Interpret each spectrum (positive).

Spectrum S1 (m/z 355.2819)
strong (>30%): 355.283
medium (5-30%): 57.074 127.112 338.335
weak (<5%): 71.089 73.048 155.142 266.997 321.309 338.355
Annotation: Small ions: 127.112 C8H15O+. No formula scored well. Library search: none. Eluted at 3.9 min.

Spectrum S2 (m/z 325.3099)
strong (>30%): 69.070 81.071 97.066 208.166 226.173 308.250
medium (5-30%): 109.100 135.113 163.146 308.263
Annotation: Ion formula probably C21H41O2+. This ion alone may not settle the call. Eluted at 4.0 min.

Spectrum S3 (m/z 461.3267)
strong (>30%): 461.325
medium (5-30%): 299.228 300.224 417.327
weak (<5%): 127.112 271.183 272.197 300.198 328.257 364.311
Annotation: Ion formula probably C26H46NaO5+. This ion alone may not settle the call. Eluted at 4.0 min.

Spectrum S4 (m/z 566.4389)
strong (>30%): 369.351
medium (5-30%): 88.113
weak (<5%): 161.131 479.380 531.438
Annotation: Tentatively cholesteryl galactoside, CC(C)CCCC(C)C1CCC2C3CC=C4CC(OC5OC(CO)C(O)C(O)C5O)CCC4(C)C3CCC12C or a related isomer (C33H56O6, [M+NH4]+). Confidence 0.64. Eluted at 4.2 min.
Annotated peaks: m/z 369.351 C27H45+
Ranked candidates for C33H56O6 [M+NH4]+: cholesteryl galactoside, CC(C)CCCC(C)C1CCC2C3CC=C4CC(OC5OC(CO)C(O)C(O)C5O)CCC4(C)C3CCC12C 64%; none of these 36%

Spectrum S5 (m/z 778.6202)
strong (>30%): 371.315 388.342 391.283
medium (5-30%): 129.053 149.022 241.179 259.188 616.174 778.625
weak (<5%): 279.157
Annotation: Ion formula probably C46H84NO8+. This ion alone may not settle the call. Confidence 0.73. Eluted at 4.2 min.
Annotated peaks: m/z 149.022 C8H5O3+; m/z 241.179 C14H25O3+; m/z 371.315 C22H43O4+; m/z 388.342 C22H46NO4+; m/z 391.283 C24H39O4+; m/z 778.625 C46H84NO8+ (precursor)

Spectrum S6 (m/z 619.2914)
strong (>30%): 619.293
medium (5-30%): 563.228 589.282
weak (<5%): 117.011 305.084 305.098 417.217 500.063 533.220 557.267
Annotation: Neutral losses: CH2O to 589.282, C4H8 to 563.228. No formula scored well. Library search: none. Eluted at 4.3 min.

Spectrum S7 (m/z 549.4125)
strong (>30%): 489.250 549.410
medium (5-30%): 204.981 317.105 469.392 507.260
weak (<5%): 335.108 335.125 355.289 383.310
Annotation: Ion formula C31H58NaO6+; adduct and structure open. This ion alone may not settle the call. Eluted at 4.4 min.

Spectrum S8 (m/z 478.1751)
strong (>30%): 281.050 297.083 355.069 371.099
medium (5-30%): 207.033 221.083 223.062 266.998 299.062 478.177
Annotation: No formula scored well. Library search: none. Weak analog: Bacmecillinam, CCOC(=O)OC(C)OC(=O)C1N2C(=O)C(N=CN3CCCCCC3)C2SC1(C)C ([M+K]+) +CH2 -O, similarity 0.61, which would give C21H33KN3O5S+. Eluted at 4.5 min.

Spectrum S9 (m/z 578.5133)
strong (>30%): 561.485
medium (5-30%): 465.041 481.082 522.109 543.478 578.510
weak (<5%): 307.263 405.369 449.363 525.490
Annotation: Ion C36H68NO4+, likely [M+NH4]+ of C36H64O4; structure open. Class: Fatty Acyls. Confidence 0.84. Eluted at 4.6 min.
Annotated peaks: m/z 307.263 C20H35O2+; m/z 449.363 C28H49O4+; m/z 543.478 C36H63O3+ (H2O + NH3 lost); m/z 561.485 C36H65O4+ (NH3 lost); m/z 578.510 C36H68NO4+ (precursor)
Ranked candidates for C36H64O4 [M+NH4]+: CCCCCCC1C=CC(CCCCCCCC(=O)O)C(C=CCCCCCCCC(=O)O)C1CCCCCC 28%; CCCCCC1C=CC(CCCCCCCCC(=O)O)C(CC=CCCCCCCCC(=O)O)C1CCCCC 12%; CCCCCC=CCC1C(CCCCCC)C=CC(CCCCCCCC(=O)O)C1CCCCCCCC(=O)O 11%; CCCCCCCCC1C=CC(CCCCCC(=O)O)C(CC=CCCCCC(=O)O)C1CCCCCCCC 4%; CCCCCC=CC1C(CCCCC)C=CC(CCCCCCCCC(=O)O)C1CCCCCCCCC(=O)O 3%; none of these 42%

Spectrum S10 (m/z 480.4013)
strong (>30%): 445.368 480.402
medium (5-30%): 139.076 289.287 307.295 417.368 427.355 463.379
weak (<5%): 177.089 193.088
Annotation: Ion C29H54NO4+, likely [M+NH4]+ of C29H50O4; structure open. Confidence 0.81. Eluted at 5.1 min.
Annotated peaks: m/z 139.076 C8H11O2+; m/z 289.287 C21H37+; m/z 427.355 C29H47O2+ (2 H2O + NH3 lost); m/z 445.368 C29H49O3+ (H2O + NH3 lost); m/z 463.379 C29H51O4+ (NH3 lost); m/z 480.402 C29H54NO4+ (precursor)
Ranked candidates for C29H50O4 [M+NH4]+: Alpha-Tocospiro A, CC(=O)C1(O)C(C)=C(C)C(=O)C12CCC(C)(CCCC(C)CCCC(C)CCCC(C)C)O2 19%; CC1=C(C)C(=O)C2(CCC(C)(O)CCCC(C)CCCC(C)CCCC(C)C)OC2(C)C1=O 12%; CC(=O)C12OC(C)(CCCC(C)CCCC(C)CCCC(C)C)CCC1(O)C(=O)C(C)=C2C 7%; none of these 62%

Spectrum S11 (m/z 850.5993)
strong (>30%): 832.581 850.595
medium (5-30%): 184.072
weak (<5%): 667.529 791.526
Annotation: Probably PC 40:6;O, C48H84NO9P, as [M+H]+. Confidence 0.85. Eluted at 5.1 min.
Annotated peaks: m/z 184.072 C5H15NO4P+; m/z 832.581 C48H83NO8P+ (H2O lost); m/z 850.595 C48H85NO9P+ (precursor)

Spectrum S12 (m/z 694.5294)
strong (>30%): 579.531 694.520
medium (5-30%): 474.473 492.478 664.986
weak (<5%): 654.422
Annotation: Likely inorganic or metal-containing ion. Confidence 0.80. Eluted at 5.1 min.

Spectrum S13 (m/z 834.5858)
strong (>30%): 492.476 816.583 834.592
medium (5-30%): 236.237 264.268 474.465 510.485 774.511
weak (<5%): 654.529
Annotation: A weak lead: Hex2Cer 32:1;O2, C44H83NO13, [M+H]+. Confidence 0.57. Eluted at 5.1 min.
Annotated peaks: m/z 236.237 C16H30N+; m/z 264.268 C18H34N+; m/z 474.465 C32H60NO+; m/z 492.476 C32H62NO2+; m/z 510.485 C32H64NO3+; m/z 774.511 C41H74O13+•; m/z 816.583 C44H82NO12+ (H2O lost); m/z 834.592 C44H84NO13+ (precursor)

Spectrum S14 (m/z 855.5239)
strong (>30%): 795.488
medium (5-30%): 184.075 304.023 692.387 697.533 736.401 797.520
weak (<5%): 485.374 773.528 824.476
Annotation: Ion formula C44H80KO13+; adduct and structure open. This ion alone may not settle the call. Eluted at 5.1 min.

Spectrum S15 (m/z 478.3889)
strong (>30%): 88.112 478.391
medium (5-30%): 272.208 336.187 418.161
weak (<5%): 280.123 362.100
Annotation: Small ions: 88.112 C5H14N+. Ranked ion formulas (unconfirmed): C29H52NO4+ (39% of fragment height). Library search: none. Eluted at 5.2 min.

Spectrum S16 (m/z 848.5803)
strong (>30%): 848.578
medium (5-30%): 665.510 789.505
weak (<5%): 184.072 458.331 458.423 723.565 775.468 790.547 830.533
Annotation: Probably PC 38:4;O, C46H84NO9P, as [M+Na]+. Confidence 0.84. Eluted at 5.3 min.
Annotated peaks: m/z 789.505 C43H75NaO9P+ (C3H9N lost); m/z 848.578 C46H84NNaO9P+ (precursor)

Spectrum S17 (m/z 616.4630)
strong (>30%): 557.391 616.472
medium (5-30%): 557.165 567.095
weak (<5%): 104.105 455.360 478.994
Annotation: Probably LPC O-24:0, C32H68NO6P, as [M+Na]+. Confidence 0.72. Eluted at 5.5 min.
Annotated peaks: m/z 455.360 C25H53NaO3P+; m/z 557.391 C29H59NaO6P+ (C3H9N lost); m/z 616.472 C32H68NNaO6P+ (precursor)

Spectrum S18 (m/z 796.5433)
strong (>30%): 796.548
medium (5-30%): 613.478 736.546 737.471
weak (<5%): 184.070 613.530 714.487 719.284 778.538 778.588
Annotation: Probably PC 34:2;O, C42H80NO9P, as [M+Na]+. Confidence 0.77. Eluted at 5.5 min.
Annotated peaks: m/z 737.471 C39H71NaO9P+ (C3H9N lost); m/z 778.538 C42H78NNaO8P+ (H2O lost); m/z 796.548 C42H80NNaO9P+ (precursor)

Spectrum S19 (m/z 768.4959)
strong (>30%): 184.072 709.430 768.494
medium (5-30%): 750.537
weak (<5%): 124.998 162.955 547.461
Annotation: Ion formula probably C45H71NO7P+. This ion alone may not settle the call. Confidence 0.73. Eluted at 5.5 min.
Annotated peaks: m/z 184.072 C5H15NO4P+; m/z 768.494 C45H71NO7P+ (precursor)

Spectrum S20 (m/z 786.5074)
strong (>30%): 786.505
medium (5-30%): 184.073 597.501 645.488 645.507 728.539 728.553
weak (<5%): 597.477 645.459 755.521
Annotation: Ion formula probably C45H73NO8P+. Eluted at 5.5 min.

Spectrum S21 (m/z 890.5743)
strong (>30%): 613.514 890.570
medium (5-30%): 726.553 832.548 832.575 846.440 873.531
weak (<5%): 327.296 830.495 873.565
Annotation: Ion formula C46H85NO13P+; adduct and structure open. Class: Glycerophospholipids. A better scan would help confirm this. Confidence 0.96. Eluted at 5.7 min.
Annotated peaks: m/z 726.553 C41H76NO9+; m/z 890.570 C46H85NO13P+ (precursor)

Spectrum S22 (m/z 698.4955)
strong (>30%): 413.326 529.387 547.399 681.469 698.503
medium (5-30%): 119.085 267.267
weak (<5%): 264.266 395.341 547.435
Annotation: Ion formula probably C42H68NO7+. Confidence 0.64. Eluted at 5.9 min.
Annotated peaks: m/z 119.085 C9H11+; m/z 267.267 C18H35O+; m/z 413.326 C24H45O5+; m/z 529.387 C33H53O5+; m/z 547.399 C33H55O6+; m/z 681.469 C42H65O7+ (NH3 lost); m/z 698.503 C42H68NO7+ (precursor)
Ranked candidates for C42H64O7 [M+NH4]+: CCCCCCCCCCCCCCCCCC(=O)OCC(O)C1OC(c2ccc(C)c(C)c2)OC2COC(c3ccc(C)c(C)c3)OC21 23%; none of these 77%

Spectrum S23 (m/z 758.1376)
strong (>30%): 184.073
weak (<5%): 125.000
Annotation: Ranked ion formulas (unconfirmed): C23H37NO25P+ (82% of fragment height). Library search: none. Eluted at 6.6 min.

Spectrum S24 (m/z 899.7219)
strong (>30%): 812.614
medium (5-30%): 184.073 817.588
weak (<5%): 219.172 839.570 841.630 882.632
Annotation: Ion formula probably C51H100N2O8P+. Eluted at 7.1 min.
Annotated peaks: m/z 184.073 C5H15NO4P+; m/z 812.614 C46H87NO8P+ (C5H13N lost)

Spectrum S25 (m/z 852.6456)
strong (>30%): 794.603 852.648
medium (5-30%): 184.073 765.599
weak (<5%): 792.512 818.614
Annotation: Ion C49H91NO8P+, likely [M+H]+ of C49H90NO8P; structure open. Confidence 0.83. Eluted at 7.1 min.
Annotated peaks: m/z 184.073 C5H15NO4P+; m/z 794.603 C46H85NO7P+ (C3H6O lost); m/z 852.648 C49H91NO8P+ (precursor)

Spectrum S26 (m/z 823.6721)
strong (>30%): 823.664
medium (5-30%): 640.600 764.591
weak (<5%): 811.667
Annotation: Ion formula C46H93N2NaO6P+; adduct and structure open. Class: Sphingolipids. Confidence 0.93. Eluted at 7.8 min.
Annotated peaks: m/z 764.591 C43H84NNaO6P+ (C3H9N lost); m/z 823.664 C46H93N2NaO6P+ (precursor)

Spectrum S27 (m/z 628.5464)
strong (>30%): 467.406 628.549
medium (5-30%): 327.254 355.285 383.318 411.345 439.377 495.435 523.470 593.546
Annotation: Ion formula C37H74NO6+; adduct and structure open. Class: Glycerolipids. Confidence 1.00. Eluted at 8.3 min.
Annotated peaks: m/z 327.254 C19H35O4+; m/z 355.285 C21H39O4+; m/z 383.318 C23H43O4+; m/z 411.345 C25H47O4+; m/z 439.377 C27H51O4+; m/z 523.470 C33H63O4+; m/z 628.549 C37H74NO6+ (precursor)

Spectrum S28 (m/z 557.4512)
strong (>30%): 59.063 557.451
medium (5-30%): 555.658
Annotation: Ion formula C31H61N2O6+; adduct and structure open. This ion alone may not settle the call. Eluted at 8.4 min.

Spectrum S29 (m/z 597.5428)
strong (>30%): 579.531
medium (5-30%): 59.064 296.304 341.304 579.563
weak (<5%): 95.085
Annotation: Ion formula probably C37H73O5+. Eluted at 8.5 min.
Annotated peaks: m/z 341.304 C21H41O3+; m/z 579.531 C37H71O4+ (H2O lost)

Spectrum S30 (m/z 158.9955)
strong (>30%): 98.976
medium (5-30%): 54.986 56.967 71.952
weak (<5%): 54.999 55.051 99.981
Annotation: Likely inorganic or metal-containing ion. Confidence 0.80. Eluted at 8.5 min.

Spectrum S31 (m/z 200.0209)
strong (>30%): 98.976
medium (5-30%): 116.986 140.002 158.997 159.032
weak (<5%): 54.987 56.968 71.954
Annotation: Probably not a sample metabolite as such: calcium adduct ion, CaC6H10NO4+. Confidence 0.80. Eluted at 8.5 min.

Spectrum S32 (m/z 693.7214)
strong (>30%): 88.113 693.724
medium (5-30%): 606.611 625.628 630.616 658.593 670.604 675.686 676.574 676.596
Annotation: Likely inorganic or metal-containing ion. Confidence 0.65. Eluted at 8.6 min.

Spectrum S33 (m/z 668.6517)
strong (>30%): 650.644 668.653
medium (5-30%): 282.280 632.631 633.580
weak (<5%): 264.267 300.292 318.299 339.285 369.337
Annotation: A weak lead: Cer 42:0;O3, C42H85NO4, [M+H]+. Confidence 0.65. Eluted at 8.7 min.
Annotated peaks: m/z 264.267 C18H34N+; m/z 282.280 C18H36NO+; m/z 318.299 C18H40NO3+; m/z 369.337 C23H45O3+; m/z 632.631 C42H82NO2+ (2 H2O lost); m/z 650.644 C42H84NO3+ (H2O lost); m/z 668.653 C42H86NO4+ (precursor)

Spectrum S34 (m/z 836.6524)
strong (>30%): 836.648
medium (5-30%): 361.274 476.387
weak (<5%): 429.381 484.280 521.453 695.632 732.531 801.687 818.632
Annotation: A weak lead: PE O-44:5, C49H90NO7P, [M+H]+. Confidence 0.52. Eluted at 8.7 min.
Annotated peaks: m/z 361.274 C23H37O3+; m/z 476.387 C26H55NO4P+; m/z 484.280 C25H43NO6P+; m/z 521.453 C33H61O4+; m/z 695.632 C47H83O3+; m/z 836.648 C49H91NO7P+ (precursor)

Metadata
Run details: run type: pooled QC; method: positive mode
Data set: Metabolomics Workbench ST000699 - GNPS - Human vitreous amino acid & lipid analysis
